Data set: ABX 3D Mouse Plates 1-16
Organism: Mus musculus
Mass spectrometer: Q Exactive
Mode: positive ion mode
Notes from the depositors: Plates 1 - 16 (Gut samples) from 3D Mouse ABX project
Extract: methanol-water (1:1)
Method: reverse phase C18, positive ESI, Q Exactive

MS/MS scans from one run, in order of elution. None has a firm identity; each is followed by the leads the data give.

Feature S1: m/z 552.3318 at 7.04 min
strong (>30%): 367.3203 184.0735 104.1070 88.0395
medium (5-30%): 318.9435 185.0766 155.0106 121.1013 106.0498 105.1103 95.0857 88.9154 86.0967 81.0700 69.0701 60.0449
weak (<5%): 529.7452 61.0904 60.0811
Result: A weak lead: LPS 20:1, C26H50NO9P, [M+H]+. (p = 0.60)

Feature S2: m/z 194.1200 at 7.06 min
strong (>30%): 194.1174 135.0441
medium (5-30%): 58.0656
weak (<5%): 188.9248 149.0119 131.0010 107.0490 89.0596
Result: Fragment formulas: 135.0441 C8H7O2+, 58.0656 C3H8N+. Ion C11H16NO2+, likely [M+H]+ of C11H15NO2; structure open. (p = 0.89).
Structure candidates for C11H15NO2 [M+H]+, most likely first: 29% Butyl 4-aminobenzoate, CCCCOC(=O)c1ccc(N)cc1 | 7% pentyl pyridine-4-carboxylate, CCCCCOC(=O)c1ccncc1 | 64% other

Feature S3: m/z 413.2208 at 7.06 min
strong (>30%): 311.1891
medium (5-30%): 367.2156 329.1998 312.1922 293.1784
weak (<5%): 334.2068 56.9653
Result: Candidate ion formulas, none certain: C18H39O6P2+, score 0.12; C19H33N4O4S+, score 0.09. Mass differences fit CH2O2 to 367.2156.

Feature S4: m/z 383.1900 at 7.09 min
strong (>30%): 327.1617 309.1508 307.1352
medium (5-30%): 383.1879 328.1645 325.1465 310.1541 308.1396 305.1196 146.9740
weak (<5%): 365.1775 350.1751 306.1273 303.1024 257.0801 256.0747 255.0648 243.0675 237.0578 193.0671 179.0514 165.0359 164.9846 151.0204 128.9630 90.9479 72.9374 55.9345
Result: Likely iron adduct ion: FeC14H37N3O3S+. (p = 0.61)

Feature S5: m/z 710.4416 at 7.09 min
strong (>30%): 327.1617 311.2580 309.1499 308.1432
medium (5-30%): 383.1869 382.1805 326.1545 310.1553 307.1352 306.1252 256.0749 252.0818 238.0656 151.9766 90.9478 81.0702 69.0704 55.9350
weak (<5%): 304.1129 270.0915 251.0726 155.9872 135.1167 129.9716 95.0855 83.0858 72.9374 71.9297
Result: Candidate ion formulas, none certain: C45H60NO6+, score 0.37. By mass alone: 81.0702 C6H9+, 69.0704 C5H9+.

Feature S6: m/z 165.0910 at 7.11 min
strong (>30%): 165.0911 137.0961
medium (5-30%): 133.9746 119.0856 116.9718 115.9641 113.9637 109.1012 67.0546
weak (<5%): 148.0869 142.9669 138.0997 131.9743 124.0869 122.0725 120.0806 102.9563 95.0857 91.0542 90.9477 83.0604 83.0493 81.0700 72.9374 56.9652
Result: Tentative composition C10H13O2+. Possibly formed in the source. (p = 0.87)

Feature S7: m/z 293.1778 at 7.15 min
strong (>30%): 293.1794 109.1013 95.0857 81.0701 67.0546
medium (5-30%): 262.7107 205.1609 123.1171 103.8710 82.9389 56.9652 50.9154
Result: Candidate ion formulas, none certain: C14H29O4S+, score 0.74; C17H26ClN2+, score 0.13. The first would be C14H28O4S as [M+H]+. If C14H29O4S+: fragments: 123.1171 C9H15+, 109.1013 C8H13+, 95.0857 C7H11+, 81.0701 C6H9+, 67.0546 C5H7+.

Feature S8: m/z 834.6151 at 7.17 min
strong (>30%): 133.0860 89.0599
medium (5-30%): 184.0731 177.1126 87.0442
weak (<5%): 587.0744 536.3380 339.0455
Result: Assigned ions: 177.1126 C8H17O4+, 133.0860 C6H13O3+, 89.0599 C4H9O2+. Tentatively CCCCCCCCCCCCCOCCOCCOCCOCCOCCOCCOCCOCCOCCOCCOCCOCCOCCOCCO or a related isomer (C41H84O15, [M+NH4]+). (p = 0.68).
Structure candidates for C41H84O15 [M+NH4]+, most likely first: 68% CCCCCCCCCCCCCOCCOCCOCCOCCOCCOCCOCCOCCOCCOCCOCCOCCOCCOCCO | 32% other

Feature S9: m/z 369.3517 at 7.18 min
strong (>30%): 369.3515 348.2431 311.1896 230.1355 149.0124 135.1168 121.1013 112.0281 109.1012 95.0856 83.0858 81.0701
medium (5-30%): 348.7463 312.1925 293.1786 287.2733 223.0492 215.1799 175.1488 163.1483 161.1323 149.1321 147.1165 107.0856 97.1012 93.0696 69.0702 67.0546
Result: Tentative composition C27H45+. (p = 0.71)

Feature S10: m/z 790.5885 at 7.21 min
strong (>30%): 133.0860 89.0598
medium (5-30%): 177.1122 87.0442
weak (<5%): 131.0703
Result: Fragment formulas: 177.1122 C8H17O4+, 133.0860 C6H13O3+, 89.0598 C4H9O2+, 87.0442 C4H7O2+. Tentative composition C39H84NO14+. (p = 0.58).
Structure candidates for C39H80O14 [M+NH4]+, most likely first: 47% CCCCCCCCCCCCCOCCOCCOCCOCCOCCOCCOCCOCCOCCOCCOCCOCCOCCO | 53% other

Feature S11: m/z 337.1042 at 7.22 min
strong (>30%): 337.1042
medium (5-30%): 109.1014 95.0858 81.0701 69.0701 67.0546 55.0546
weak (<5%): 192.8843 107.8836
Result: Main product ions: 95.0858 C7H11+, 81.0701 C6H9+, 69.0701 C5H9+, 67.0546 C5H7+. Tentative composition C18H18NaO5+. (p = 0.77)

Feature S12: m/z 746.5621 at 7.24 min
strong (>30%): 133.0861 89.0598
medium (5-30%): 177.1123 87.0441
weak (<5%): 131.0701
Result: Fragments: 177.1123 C8H17O4+, 133.0861 C6H13O3+, 89.0598 C4H9O2+, 87.0441 C4H7O2+. Ion C37H80NO13+, likely [M+NH4]+ of C37H76O13; structure open. Likely class: Organooxygen compounds. (p = 0.89).
Structure candidates for C37H76O13 [M+NH4]+, most likely first: 46% CCCCCCCCCCCCCOCCOCCOCCOCCOCCOCCOCCOCCOCCOCCOCCOCCO | 4% CC(C)CCCCCCCCCCOCCOCCOCCOCCOCCOCCOCCOCCOCCOCCOCCOCCO | 50% other

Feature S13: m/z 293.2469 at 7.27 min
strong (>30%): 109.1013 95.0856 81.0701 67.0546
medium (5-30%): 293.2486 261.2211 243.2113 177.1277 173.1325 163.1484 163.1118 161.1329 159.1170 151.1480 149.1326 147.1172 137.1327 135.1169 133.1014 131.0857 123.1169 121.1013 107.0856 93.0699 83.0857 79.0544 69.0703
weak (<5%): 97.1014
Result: Main product ions: 95.0856 C7H11+, 81.0701 C6H9+. A weak lead: FA 18:3 methyl ester, C19H32O2, [M+H]+. (p = 0.59)

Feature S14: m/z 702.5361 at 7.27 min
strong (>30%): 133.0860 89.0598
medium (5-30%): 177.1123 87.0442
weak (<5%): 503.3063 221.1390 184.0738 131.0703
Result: Fragments: 177.1123 C8H17O4+, 133.0860 C6H13O3+, 89.0598 C4H9O2+, 87.0442 C4H7O2+. Tentative composition C35H76NO12+. (p = 0.58).
Structure candidates for C35H72O12 [M+NH4]+, most likely first: 41% CCCCCCCCCCCCCOCCOCCOCCOCCOCCOCCOCCOCCOCCOCCOCCO | 59% other

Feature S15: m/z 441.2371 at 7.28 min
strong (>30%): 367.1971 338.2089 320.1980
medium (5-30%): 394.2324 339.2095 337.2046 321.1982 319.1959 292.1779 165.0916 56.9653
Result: Tentative composition C21H39NaO6P+. This ion alone may not settle the call.

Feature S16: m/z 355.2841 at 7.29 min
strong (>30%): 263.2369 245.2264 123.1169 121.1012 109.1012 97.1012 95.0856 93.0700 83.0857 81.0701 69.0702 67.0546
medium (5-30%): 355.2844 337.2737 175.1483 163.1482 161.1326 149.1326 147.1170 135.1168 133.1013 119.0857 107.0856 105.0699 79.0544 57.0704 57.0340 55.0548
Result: Peaks explained: 109.1012 C8H13+, 95.0856 C7H11+, 81.0701 C6H9+. Ion C21H39O4+, likely [M+H]+ of C21H38O4; structure open. (p = 0.97)

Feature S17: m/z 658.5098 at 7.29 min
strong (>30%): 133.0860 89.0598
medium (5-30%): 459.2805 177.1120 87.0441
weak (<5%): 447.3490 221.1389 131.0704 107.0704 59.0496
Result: Peaks explained: 133.0860 C6H13O3+, 89.0598 C4H9O2+. Ion C33H72NO11+, likely [M+NH4]+ of C33H68O11; structure open. Likely class: Organooxygen compounds. (p = 0.78).
Structure candidates for C33H68O11 [M+NH4]+, most likely first: 23% C13-Alcohol-10-ethoxylate, CCCCCCCCCCCCCOCCOCCOCCOCCOCCOCCOCCOCCOCCOCCO | 20% CCCCCCCCCCCC(C)OCCOCCOCCOCCOCCOCCOCCOCCOCCOCCO | 5% CC(C)CCCCCCCCCCOCCOCCOCCOCCOCCOCCOCCOCCOCCOCCO | 52% other

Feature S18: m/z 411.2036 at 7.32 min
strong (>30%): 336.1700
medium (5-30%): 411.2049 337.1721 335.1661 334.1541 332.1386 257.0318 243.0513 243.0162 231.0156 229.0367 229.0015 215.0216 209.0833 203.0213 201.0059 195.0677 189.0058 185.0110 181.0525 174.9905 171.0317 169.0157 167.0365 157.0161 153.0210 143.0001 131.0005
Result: Reads as metal adduct ion. (p = 0.74)

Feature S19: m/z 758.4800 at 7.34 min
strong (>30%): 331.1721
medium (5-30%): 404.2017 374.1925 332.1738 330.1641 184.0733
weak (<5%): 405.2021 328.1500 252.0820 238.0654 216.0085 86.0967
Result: Candidate ion formulas, none certain: C38H68N3O12+, score 0.08.
